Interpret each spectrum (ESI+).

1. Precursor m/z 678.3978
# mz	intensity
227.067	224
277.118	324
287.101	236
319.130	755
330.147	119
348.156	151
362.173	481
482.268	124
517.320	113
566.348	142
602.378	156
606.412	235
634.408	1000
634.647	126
Precursor loses CO2 to 634.408. tR 4.9 min.

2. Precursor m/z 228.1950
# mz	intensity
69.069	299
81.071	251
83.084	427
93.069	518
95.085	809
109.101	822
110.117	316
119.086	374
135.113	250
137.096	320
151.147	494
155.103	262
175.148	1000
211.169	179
Precursor loses NH3 to 211.169. Ranked ion formulas (unconfirmed): C13H26NO2+ (50% of fragment height). The first would be C13H25NO2 as [M+H]+. If C13H26NO2+: main product ions: 211.169 C13H23O2+, 175.148 C13H19+, 151.147 C11H19+, 119.086 C9H11+, 109.101 C8H13+, 95.085 C7H11+, 93.069 C7H9+, 81.071 C6H9+, 69.069 C5H9+. tR 5.1 min.

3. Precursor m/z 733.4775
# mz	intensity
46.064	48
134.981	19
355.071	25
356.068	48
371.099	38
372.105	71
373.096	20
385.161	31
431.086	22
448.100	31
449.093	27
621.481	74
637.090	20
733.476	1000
Fragments with one fitting formula: 46.064 C2H8N+. tR 5.5 min.

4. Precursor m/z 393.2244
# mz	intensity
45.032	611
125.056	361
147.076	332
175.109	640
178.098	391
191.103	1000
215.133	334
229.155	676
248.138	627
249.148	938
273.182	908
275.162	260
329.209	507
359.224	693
Ion formula probably C20H34NaO6+. This scan alone may not settle the call. Confidence 0.72. tR 5.6 min.
Peak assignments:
  m/z 329.209 C19H30NaO3+ (CH2O2 + H2O lost)
  m/z 273.182 C16H26NaO2+ (C4H8O4 lost)
  m/z 249.148 C15H21O3+ (C5H13NaO3 lost)
  m/z 229.155 C14H22NaO+ (C6H12O5 lost)
  m/z 191.103 C10H16NaO2+
  m/z 178.098 C11H14O2+•
  m/z 175.109 C10H16NaO+

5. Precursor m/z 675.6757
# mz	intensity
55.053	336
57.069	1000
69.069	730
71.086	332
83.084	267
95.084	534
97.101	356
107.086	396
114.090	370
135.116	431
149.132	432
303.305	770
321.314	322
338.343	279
A weak lead: FA 22:1 amide, C22H43NO, [2M+H]+. Another ion of the same compound would help confirm this. Confidence 0.51. tR 6.0 min.
Peak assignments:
  m/z 338.343 C22H44NO+
  m/z 321.314 C22H41O+
  m/z 303.305 C22H39+
  m/z 149.132 C11H17+
  m/z 135.116 C10H15+
  m/z 107.086 C8H11+
  m/z 97.101 C7H13+
  m/z 83.084 C6H11+
  m/z 71.086 C5H11+
  m/z 69.069 C5H9+
  m/z 57.069 C4H9+
  m/z 55.053 C4H7+

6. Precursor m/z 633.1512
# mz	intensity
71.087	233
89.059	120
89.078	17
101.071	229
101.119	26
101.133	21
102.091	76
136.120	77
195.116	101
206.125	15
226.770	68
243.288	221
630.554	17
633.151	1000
Fragments with one fitting formula: 101.133 C7H17+, 101.071 C4H9N2O+, 89.059 C4H9O2+. Possible markers: 89.059 (polyethylene glycol unit). tR 6.1 min.

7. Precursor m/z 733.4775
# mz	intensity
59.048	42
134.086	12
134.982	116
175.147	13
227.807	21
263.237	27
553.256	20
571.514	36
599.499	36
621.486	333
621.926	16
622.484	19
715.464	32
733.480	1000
C40H71NaO8P+; most likely C40H71O8P as [M+Na]+. No structure assigned. tR 6.4 min.

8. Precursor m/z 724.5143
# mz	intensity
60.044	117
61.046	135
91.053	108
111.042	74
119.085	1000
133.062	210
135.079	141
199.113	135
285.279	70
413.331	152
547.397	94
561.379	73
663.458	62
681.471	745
Fragments with one fitting formula: 119.085 C9H11+, 60.044 C2H6NO+. tR 7.1 min.

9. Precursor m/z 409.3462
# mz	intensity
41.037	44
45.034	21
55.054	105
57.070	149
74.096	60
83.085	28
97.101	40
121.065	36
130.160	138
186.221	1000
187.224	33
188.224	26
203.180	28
Fragments with one fitting formula: 130.160 C8H20N+, 74.096 C4H12N+, 57.070 C4H9+, 55.054 C4H7+. tR 7.2 min.

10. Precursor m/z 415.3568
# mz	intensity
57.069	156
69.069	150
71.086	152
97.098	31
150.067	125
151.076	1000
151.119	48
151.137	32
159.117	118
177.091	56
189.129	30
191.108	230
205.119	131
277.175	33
Ion formula probably C28H47O2+. This scan alone may not settle the call. tR 7.3 min.

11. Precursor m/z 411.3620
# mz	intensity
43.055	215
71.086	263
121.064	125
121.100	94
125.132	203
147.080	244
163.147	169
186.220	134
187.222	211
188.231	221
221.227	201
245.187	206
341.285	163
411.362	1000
Ion formula probably C29H47O+. Confidence 0.61. tR 7.4 min.
Peak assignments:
  m/z 411.362 precursor
  m/z 221.227 C16H29+ (C13H18O lost)
  m/z 163.147 C12H19+
  m/z 147.080 C10H11O+
  m/z 125.132 C9H17+
  m/z 121.064 C8H9O+
  m/z 71.086 C5H11+
  m/z 43.055 C3H7+

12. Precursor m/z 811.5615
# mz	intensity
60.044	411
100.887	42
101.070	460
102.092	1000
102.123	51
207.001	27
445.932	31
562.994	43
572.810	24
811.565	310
Fragments with one fitting formula: 102.092 C5H12NO+, 101.070 C4H9N2O+, 60.044 C2H6NO+. tR 7.7 min.

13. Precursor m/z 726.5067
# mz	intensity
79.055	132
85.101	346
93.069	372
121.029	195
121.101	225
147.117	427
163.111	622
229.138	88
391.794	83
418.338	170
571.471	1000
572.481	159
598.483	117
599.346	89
C40H73NO8P+; most likely C40H69O8P as [M+NH4]+. No structure assigned. Class: Glycerophospholipids. Confidence 0.79. tR 7.8 min.
Peak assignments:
  m/z 598.483 C38H64NO4+ (C2H9O4P lost)
  m/z 572.481 C33H67NO4P+ (C7H6O4 lost)
  m/z 571.471 C37H63O4+ (C3H10NO4P lost)
  m/z 163.111 C11H15O+
  m/z 147.117 C11H15+
  m/z 121.101 C9H13+
  m/z 121.029 C7H5O2+
  m/z 85.101 C6H13+
  m/z 79.055 C6H7+

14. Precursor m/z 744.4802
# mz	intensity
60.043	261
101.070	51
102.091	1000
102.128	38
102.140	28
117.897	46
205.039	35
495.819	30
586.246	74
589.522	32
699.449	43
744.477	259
Fragments with one fitting formula: 102.091 C5H12NO+, 101.070 C4H9N2O+. tR 7.9 min.

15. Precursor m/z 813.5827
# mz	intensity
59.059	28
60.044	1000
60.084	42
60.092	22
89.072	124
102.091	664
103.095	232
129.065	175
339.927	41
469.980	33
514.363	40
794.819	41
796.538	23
Fragments with one fitting formula: 129.065 C5H9N2O2+, 60.044 C2H6NO+. tR 8.1 min.

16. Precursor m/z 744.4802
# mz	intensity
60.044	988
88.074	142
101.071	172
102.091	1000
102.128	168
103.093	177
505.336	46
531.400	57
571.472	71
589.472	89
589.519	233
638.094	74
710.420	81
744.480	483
Fragments with one fitting formula: 102.128 C6H16N+, 101.071 C4H9N2O+, 60.044 C2H6NO+. tR 8.3 min.

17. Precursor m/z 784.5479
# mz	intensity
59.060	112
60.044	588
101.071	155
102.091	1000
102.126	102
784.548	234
Fragments with one fitting formula: 101.071 C4H9N2O+, 60.044 C2H6NO+, 59.060 C2H7N2+. tR 8.3 min.

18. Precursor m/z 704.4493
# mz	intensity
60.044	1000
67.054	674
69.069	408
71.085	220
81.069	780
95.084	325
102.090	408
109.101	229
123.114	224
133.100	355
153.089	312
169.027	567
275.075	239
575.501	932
Fragments with one fitting formula: 109.101 C8H13+, 71.085 C5H11+, 69.069 C5H9+, 67.054 C5H7+, 60.044 C2H6NO+. tR 8.3 min.

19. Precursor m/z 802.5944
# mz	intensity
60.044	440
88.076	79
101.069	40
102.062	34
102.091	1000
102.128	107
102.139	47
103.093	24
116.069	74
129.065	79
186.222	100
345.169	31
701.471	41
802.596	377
Fragments with one fitting formula: 129.065 C5H9N2O2+, 102.128 C6H16N+, 88.076 C4H10NO+, 60.044 C2H6NO+. tR 8.8 min.

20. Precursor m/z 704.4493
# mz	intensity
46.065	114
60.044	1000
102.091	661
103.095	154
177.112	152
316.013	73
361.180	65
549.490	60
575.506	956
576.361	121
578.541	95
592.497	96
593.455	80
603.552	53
Fragments with one fitting formula: 102.091 C5H12NO+, 60.044 C2H6NO+, 46.065 C2H8N+. tR 9.0 min.

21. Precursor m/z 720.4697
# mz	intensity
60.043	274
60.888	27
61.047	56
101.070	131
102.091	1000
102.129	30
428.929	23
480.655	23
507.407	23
Fragments with one fitting formula: 102.091 C5H12NO+, 60.043 C2H6NO+. tR 9.1 min.

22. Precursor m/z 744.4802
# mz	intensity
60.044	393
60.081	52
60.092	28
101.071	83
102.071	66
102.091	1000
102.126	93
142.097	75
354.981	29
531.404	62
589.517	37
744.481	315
Fragments with one fitting formula: 142.097 C6H12N3O+, 101.071 C4H9N2O+, 60.081 C3H10N+, 60.044 C2H6NO+. tR 9.4 min.

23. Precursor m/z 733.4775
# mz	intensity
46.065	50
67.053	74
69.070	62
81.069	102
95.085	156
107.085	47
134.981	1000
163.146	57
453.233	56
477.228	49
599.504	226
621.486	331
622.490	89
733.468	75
C40H71NaO8P+; most likely C40H71O8P as [M+Na]+. No structure assigned. Confidence 0.71. tR 9.8 min.
Peak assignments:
  m/z 599.504 C39H67O4+ (CH4NaO4P lost)
  m/z 134.981 CH5NaO4P+
  m/z 107.085 C8H11+
  m/z 95.085 C7H11+
  m/z 81.069 C6H9+
  m/z 69.070 C5H9+
Ranked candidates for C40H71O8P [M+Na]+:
  CCCCCC=CCC=CCCCCCCCC(=O)OCC(COP(=O)(O)OC)OC(=O)CCCCCCCC=CCC=CCCCCC 30%
  CCC=CCC=CCC=CCCCCCCCCCC(=O)OC(COC(=O)CCCCCCCC=CCCCCCC)COP(=O)(O)OC 4%
  something else 66%

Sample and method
Species: Thapsia garganica
Preparation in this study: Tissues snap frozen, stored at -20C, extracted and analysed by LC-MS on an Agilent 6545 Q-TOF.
Project: Thapsia Chemical Defense
Keywords: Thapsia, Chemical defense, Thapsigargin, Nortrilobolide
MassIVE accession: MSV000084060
